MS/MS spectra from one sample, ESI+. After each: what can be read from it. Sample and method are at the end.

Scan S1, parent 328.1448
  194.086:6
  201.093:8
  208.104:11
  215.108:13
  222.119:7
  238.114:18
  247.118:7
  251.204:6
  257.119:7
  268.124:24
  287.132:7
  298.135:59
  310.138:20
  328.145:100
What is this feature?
Precursor loses CH2O to 298.135, C2H4O2 to 268.124. No confident formula. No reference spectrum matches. Eluted at 5.6 min.

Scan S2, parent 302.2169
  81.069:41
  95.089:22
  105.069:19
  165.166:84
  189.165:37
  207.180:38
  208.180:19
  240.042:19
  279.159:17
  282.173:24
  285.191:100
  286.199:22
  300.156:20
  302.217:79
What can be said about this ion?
Best ion formula, uncertain: C16H32NO2S+. A better scan would help confirm this. Eluted at 5.9 min.
Peaks:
- m/z 302.217 precursor
- m/z 285.191 C16H29O2S+ (NH3 lost)
- m/z 189.165 C14H21+
- m/z 165.166 C12H21+
- m/z 105.069 C8H9+
- m/z 81.069 C6H9+

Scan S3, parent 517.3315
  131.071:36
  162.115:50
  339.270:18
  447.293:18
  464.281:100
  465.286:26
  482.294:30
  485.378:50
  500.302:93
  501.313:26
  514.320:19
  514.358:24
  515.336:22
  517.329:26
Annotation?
[M+NH4]+ of C26H45NO6S; probably Taurodeoxycholic acid, CC(CCC(=O)NCCS(=O)(=O)O)C1CCC2C3CCC4CC(O)CCC4(C)C3CC(O)C12C or a near isomer. Eluted at 5.3 min.
Structure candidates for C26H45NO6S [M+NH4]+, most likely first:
- Taurodeoxycholic acid, CC(CCC(=O)NCCS(=O)(=O)O)C1CCC2C3CCC4CC(O)CCC4(C)C3CC(O)C12C: 35%
- Taurochenodeoxycholic acid, CC(CCC(=O)NCCS(=O)(=O)O)C1CCC2C3C(O)CC4CC(O)CCC4(C)C3CCC12C: 10%
- none of these: 55%
Peaks:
- m/z 517.329 precursor
- m/z 500.302 C26H46NO6S+ (NH3 lost)
- m/z 482.294 C26H44NO5S+ (H2O + NH3 lost)
- m/z 464.281 C26H42NO4S+ (2 H2O + NH3 lost)
- m/z 447.293 C22H43N2O5S+ (C4H6O lost)
- m/z 162.115 C7H16NO3+
- m/z 131.071 C6H11O3+

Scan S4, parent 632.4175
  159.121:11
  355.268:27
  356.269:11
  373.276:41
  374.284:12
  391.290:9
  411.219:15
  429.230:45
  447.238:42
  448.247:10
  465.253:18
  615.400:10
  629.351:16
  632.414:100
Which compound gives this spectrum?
Best ion formula, uncertain: C36H58NO8+. A better scan would help confirm this. Eluted at 5.1 min.
Peaks:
- m/z 632.414 precursor
- m/z 465.253 C25H37O8+
- m/z 447.238 C25H35O7+
- m/z 429.230 C25H33O6+
- m/z 373.276 C24H37O3+
- m/z 355.268 C24H35O2+

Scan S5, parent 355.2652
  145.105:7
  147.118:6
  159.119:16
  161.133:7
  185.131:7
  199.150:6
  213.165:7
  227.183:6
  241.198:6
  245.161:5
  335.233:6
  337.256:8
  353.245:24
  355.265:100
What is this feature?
The ion is C24H35O2+. Eluted at 5.2 min.
Peaks:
- m/z 355.265 precursor
- m/z 337.256 C24H33O+ (H2O lost)
- m/z 241.198 C18H25+
- m/z 227.183 C17H23+
- m/z 213.165 C16H21+
- m/z 199.150 C15H19+
- m/z 161.133 C12H17+
- m/z 159.119 C12H15+
- m/z 147.118 C11H15+

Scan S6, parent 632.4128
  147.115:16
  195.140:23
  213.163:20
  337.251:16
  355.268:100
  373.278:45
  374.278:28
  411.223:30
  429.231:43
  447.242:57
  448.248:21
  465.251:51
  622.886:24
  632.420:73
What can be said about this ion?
Best ion formula, uncertain: C36H58NO8+. A better scan would help confirm this. Eluted at 5.1 min.
Peaks:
- m/z 632.420 precursor
- m/z 465.251 C25H37O8+
- m/z 447.242 C25H35O7+
- m/z 429.231 C25H33O6+
- m/z 373.278 C24H37O3+
- m/z 355.268 C24H35O2+
- m/z 337.251 C24H33O+
- m/z 213.163 C16H21+
- m/z 195.140 C12H19O2+

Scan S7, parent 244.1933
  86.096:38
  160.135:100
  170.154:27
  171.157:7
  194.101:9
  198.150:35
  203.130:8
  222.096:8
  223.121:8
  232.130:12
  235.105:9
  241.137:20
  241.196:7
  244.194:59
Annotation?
Best ion formula, uncertain: C13H26NO3+. Eluted at 5.5 min.
Structure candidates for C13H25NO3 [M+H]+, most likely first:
- ethyl (2S)-4-methyl-2-(pentanoylamino)pentanoate, CCCCC(=O)NC(CC(C)C)C(=O)OCC: 14%
- none of these: 86%
Peaks:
- m/z 244.194 precursor
- m/z 198.150 C11H20NO2+ (C2H6O lost)
- m/z 170.154 C10H20NO+ (C3H6O2 lost)
- m/z 160.135 C8H18NO2+ (C5H8O lost)
- m/z 86.096 C5H12N+

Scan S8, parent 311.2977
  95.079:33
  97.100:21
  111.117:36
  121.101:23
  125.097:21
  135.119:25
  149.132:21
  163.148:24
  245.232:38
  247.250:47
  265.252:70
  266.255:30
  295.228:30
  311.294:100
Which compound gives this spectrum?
Likely formula C20H38O2 ([M+H]+, ion C20H39O2+). Eluted at 5.9 min.

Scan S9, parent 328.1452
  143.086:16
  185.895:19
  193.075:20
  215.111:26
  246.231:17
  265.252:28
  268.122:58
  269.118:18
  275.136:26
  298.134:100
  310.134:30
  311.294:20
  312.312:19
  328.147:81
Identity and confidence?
Precursor loses H2O to 310.134, CH2O to 298.134, C2H4O2 to 268.122. Tentative formulas, best first: C18H19FN3O2+ 0.72. The first would be C18H18FN3O2 as [M+H]+. If C18H19FN3O2+: peaks explained: 310.134 C18H17FN3O+, 298.134 C17H17FN3O+, 193.075 C13H9N2+. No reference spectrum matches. Eluted at 5.7 min.

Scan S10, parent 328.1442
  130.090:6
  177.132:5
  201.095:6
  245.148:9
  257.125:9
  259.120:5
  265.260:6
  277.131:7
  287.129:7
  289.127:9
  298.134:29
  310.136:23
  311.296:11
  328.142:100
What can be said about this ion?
Precursor loses H2O to 310.136, CH2O to 298.134. No confident formula. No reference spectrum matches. Eluted at 5.6 min.

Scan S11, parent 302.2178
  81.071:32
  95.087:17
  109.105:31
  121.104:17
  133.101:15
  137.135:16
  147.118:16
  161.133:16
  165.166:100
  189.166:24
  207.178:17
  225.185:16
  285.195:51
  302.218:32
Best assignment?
Best ion formula, uncertain: C16H32NO2S+. A better scan would help confirm this. Eluted at 5.9 min.
Peaks:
- m/z 302.218 precursor
- m/z 225.185 C14H25O2+ (C2H7NS lost)
- m/z 207.178 C14H23O+ (C2H9NOS lost)
- m/z 189.166 C14H21+
- m/z 165.166 C12H21+
- m/z 161.133 C12H17+
- m/z 147.118 C11H15+
- m/z 137.135 C10H17+
- m/z 133.101 C10H13+
- m/z 121.104 C9H13+
- m/z 95.087 C7H11+
- m/z 81.071 C6H9+

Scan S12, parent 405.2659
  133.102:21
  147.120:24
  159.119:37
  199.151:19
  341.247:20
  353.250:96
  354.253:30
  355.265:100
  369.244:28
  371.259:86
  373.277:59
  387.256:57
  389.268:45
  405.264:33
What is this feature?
The ion is C24H37O5+. Eluted at 5.4 min.

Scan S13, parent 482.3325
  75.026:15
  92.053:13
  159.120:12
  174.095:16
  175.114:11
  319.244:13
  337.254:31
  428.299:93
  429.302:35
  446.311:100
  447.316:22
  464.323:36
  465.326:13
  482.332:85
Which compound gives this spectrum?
[M+H]+ of C27H47NO4S; a weak lead is CSCCNC(=O)CCC(C)C1CCC2C3C(O)CC4CC(O)CCC4(C)C3CC(O)C12C or something close to it. Eluted at 5.9 min.
Structure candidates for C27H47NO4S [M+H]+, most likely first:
- CSCCNC(=O)CCC(C)C1CCC2C3C(O)CC4CC(O)CCC4(C)C3CC(O)C12C: 41%
- CSCCNC(=O)CCC(C)C1CCC2C3C(O)C(O)C4CC(O)CCC4(C)C3CCC12C: 12%
- none of these: 47%
Peaks:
- m/z 482.332 precursor
- m/z 464.323 C27H46NO3S+ (H2O lost)
- m/z 446.311 C27H44NO2S+ (2 H2O lost)
- m/z 428.299 C27H42NOS+ (3 H2O lost)
- m/z 337.254 C24H33O+
- m/z 174.095 C8H16NOS+
- m/z 159.120 C9H19S+
- m/z 92.053 C3H10NS+
- m/z 75.026 C3H7S+

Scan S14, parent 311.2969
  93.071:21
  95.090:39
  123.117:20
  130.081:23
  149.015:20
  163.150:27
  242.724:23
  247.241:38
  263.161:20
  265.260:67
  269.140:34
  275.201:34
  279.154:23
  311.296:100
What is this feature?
Best ion formula, uncertain: C20H39O2+. A better scan would help confirm this. Much of the strong signal is not assigned to this ion. Eluted at 5.5 min.

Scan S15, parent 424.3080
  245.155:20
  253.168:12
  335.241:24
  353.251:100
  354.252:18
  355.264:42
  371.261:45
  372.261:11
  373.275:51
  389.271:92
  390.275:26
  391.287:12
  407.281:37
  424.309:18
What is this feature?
Best ion formula, uncertain: C24H42NO5+. Eluted at 5.2 min.
Structure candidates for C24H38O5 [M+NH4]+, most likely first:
- 3-alpha-7-beta-12-keto, CC(CCC(=O)O)C1CCC2C3C(O)CC4CC(O)CCC4(C)C3CC(=O)C12C: 7%
- 7-Ketodeoxycholic acid, CC(CCC(=O)O)C1CCC2C3C(=O)CC4CC(O)CCC4(C)C3CC(O)C12C: 6%
- none of these: 87%
Peaks:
- m/z 424.309 precursor
- m/z 407.281 C24H39O5+ (NH3 lost)
- m/z 389.271 C24H37O4+ (H2O + NH3 lost)
- m/z 371.261 C24H35O3+ (2 H2O + NH3 lost)
- m/z 353.251 C24H33O2+ (H9NO3 lost)
- m/z 335.241 C24H31O+ (H11NO4 lost)

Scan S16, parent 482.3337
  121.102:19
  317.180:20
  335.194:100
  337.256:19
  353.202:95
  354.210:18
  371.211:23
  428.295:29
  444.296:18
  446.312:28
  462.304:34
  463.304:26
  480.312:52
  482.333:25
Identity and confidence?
Likely formula C27H47NO4S ([M+H]+, ion C27H48NO4S+). Eluted at 5.4 min.
Structure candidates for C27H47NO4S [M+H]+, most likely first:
- CSCCNC(=O)CCC(C)C1CCC2C3C(O)CC4CC(O)CCC4(C)C3CC(O)C12C: 25%
- CSCCNC(=O)CCC(C)C1CCC2C3C(O)C(O)C4CC(O)CCC4(C)C3CCC12C: 21%
- none of these: 54%
Peaks:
- m/z 482.333 precursor
- m/z 446.312 C27H44NO2S+ (2 H2O lost)
- m/z 354.210 C19H32NO3S+
- m/z 317.180 C16H29O4S+
- m/z 121.102 C9H13+

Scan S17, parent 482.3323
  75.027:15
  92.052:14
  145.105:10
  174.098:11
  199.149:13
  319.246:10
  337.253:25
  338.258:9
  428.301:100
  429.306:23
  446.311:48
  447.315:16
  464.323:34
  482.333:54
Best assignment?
[M+H]+ of C27H47NO4S; a weak lead is CSCCNC(=O)CCC(C)C1CCC2C3C(O)CC4CC(O)CCC4(C)C3CC(O)C12C or something close to it. Eluted at 5.9 min.
Structure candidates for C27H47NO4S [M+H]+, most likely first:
- CSCCNC(=O)CCC(C)C1CCC2C3C(O)CC4CC(O)CCC4(C)C3CC(O)C12C: 41%
- CSCCNC(=O)CCC(C)C1CCC2C3C(O)C(O)C4CC(O)CCC4(C)C3CCC12C: 12%
- none of these: 47%
Peaks:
- m/z 482.333 precursor
- m/z 464.323 C27H46NO3S+ (H2O lost)
- m/z 446.311 C27H44NO2S+ (2 H2O lost)
- m/z 428.301 C27H42NOS+ (3 H2O lost)
- m/z 337.253 C24H33O+
- m/z 199.149 C15H19+
- m/z 145.105 C8H17S+
- m/z 75.027 C3H7S+

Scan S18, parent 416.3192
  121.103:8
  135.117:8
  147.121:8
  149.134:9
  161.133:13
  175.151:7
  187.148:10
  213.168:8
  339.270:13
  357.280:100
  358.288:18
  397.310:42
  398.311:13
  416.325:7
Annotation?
The ion is C26H42NO3+. A better scan would help confirm this. Eluted at 5.8 min.
Peaks:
- m/z 357.280 C24H37O2+ (C2H5NO lost)
- m/z 339.270 C24H35O+ (C2H7NO2 lost)
- m/z 187.148 C14H19+
- m/z 175.151 C13H19+
- m/z 161.133 C12H17+
- m/z 149.134 C11H17+
- m/z 135.117 C10H15+
- m/z 121.103 C9H13+

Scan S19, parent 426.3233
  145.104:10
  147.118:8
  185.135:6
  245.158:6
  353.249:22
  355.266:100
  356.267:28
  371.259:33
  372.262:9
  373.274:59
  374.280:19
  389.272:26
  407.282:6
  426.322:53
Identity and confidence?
[M+NH4]+ of C24H40O5; probably cholic acid, CC(CCC(=O)O)C1CCC2C3C(O)CC4CC(O)CCC4(C)C3CC(O)C12C or a near isomer. Eluted at 5.4 min.
Structure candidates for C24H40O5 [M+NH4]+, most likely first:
- cholic acid, CC(CCC(=O)O)C1CCC2C3C(O)CC4CC(O)CCC4(C)C3CC(O)C12C: 14%
- Muricholic acid, CC(CCC(=O)O)C1CCC2C3C(O)C(O)C4CC(O)CCC4(C)C3CCC12C: 6%
- 1,3,12-Trihydroxycholan-24-oic acid, CC(CCC(=O)O)C1CCC2C3CCC4CC(O)CC(O)C4(C)C3CC(O)C12C: 4%
- none of these: 76%
Peaks:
- m/z 426.322 precursor
- m/z 373.274 C24H37O3+ (2 H2O + NH3 lost)
- m/z 355.266 C24H35O2+ (H9NO3 lost)
- m/z 185.135 C14H17+
- m/z 147.118 C11H15+
- m/z 145.104 C11H13+

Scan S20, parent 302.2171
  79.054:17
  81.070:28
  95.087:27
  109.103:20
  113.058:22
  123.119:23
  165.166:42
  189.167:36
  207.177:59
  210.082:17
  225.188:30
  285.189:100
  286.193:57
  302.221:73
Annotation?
Precursor loses NH3 to 285.189. Low-mass fragments fit 165.166 C12H21+, 123.119 C9H15+, 109.103 C8H13+, 95.087 C7H11+. No confident formula. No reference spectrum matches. Eluted at 5.9 min.

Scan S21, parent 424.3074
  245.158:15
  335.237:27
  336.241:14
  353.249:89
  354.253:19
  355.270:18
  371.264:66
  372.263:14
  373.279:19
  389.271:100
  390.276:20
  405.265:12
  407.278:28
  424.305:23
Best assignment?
[M+NH4]+ of C24H38O5; probably 3-alpha-7-beta-12-keto, CC(CCC(=O)O)C1CCC2C3C(O)CC4CC(O)CCC4(C)C3CC(=O)C12C or a near isomer. Class: Steroids and steroid derivatives. Eluted at 5.2 min.
Structure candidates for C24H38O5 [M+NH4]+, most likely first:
- 3-alpha-7-beta-12-keto, CC(CCC(=O)O)C1CCC2C3C(O)CC4CC(O)CCC4(C)C3CC(=O)C12C: 48%
- 3alpha,12beta-Dihydroxy-11-oxo-5beta-cholan-24-oic Acid, CC(CCC(=O)O)C1CCC2C3CCC4CC(O)CCC4(C)C3C(=O)C(O)C12C: 3%
- none of these: 49%
Peaks:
- m/z 424.305 precursor
- m/z 407.278 C24H39O5+ (NH3 lost)
- m/z 389.271 C24H37O4+ (H2O + NH3 lost)
- m/z 371.264 C24H35O3+ (2 H2O + NH3 lost)
- m/z 353.249 C24H33O2+ (H9NO3 lost)
- m/z 335.237 C24H31O+ (H11NO4 lost)

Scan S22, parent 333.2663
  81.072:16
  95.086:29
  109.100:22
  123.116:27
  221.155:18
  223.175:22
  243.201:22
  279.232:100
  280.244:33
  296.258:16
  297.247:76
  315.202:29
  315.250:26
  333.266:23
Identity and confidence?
The ion is C18H37O5+. A better scan would help confirm this. Eluted at 5.1 min.
Peaks:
- m/z 333.266 precursor
- m/z 297.247 C18H33O3+ (2 H2O lost)
- m/z 279.232 C18H31O2+ (3 H2O lost)
- m/z 123.116 C9H15+
- m/z 109.100 C8H13+
- m/z 95.086 C7H11+
- m/z 81.072 C6H9+

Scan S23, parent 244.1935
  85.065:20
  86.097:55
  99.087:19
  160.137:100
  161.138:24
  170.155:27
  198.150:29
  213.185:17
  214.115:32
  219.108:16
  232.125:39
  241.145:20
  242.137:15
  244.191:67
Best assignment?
Best ion formula, uncertain: C13H26NO3+. A better scan would help confirm this. Much of the strong signal is not assigned to this ion. Eluted at 5.5 min.

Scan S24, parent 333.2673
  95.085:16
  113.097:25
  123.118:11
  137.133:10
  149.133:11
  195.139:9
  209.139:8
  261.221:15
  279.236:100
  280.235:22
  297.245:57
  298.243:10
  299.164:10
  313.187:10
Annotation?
Likely formula C18H36O5 ([M+H]+, ion C18H37O5+). A better scan would help confirm this. Eluted at 5.2 min.
Peaks:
- m/z 297.245 C18H33O3+ (2 H2O lost)
- m/z 279.236 C18H31O2+ (3 H2O lost)
- m/z 261.221 C18H29O+ (H8O4 lost)
- m/z 209.139 C9H21O5+
- m/z 149.133 C11H17+
- m/z 137.133 C10H17+
- m/z 123.118 C9H15+
- m/z 113.097 C7H13O+
- m/z 95.085 C7H11+

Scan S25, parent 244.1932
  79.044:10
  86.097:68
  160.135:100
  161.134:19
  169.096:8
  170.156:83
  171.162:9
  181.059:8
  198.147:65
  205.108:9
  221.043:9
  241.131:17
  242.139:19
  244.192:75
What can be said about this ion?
Low-mass fragments fit 86.097 C5H12N+. Often a marker: 86.097 (leucine or isoleucine immonium); isomers are possible. Tentative formulas, best first: C13H26NO3+ 0.38. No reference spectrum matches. Eluted at 5.5 min.

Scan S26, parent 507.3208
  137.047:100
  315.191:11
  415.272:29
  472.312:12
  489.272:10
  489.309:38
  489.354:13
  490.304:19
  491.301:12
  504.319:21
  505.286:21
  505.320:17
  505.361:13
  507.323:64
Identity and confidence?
Precursor loses H2O to 489.309. Tentative formulas, best first: C31H43N2O4+ 0.39; C26H43N4O6+ 0.12. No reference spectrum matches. Eluted at 5.8 min.

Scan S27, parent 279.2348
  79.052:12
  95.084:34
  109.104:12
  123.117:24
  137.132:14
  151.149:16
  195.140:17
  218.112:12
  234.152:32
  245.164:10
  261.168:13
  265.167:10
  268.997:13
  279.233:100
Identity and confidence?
No confident formula. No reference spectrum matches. Eluted at 5.4 min.

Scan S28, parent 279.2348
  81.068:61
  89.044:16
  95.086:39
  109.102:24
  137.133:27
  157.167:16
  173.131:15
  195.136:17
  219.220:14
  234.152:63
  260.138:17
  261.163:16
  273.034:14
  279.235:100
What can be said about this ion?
No confident formula. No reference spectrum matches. Eluted at 5.4 min.

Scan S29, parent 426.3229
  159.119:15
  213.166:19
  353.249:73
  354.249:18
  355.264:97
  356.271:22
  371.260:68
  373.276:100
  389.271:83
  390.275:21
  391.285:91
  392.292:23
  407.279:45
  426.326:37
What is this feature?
Likely formula C24H40O5 ([M+NH4]+, ion C24H44NO5+). Eluted at 5.3 min.

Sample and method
Species: Mus musculus
Mass spectrometer: maXis
Preparation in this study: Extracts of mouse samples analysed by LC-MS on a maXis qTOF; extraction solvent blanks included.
This injection: genotype: Cd8a knockout; model: MUP-uPA
Project: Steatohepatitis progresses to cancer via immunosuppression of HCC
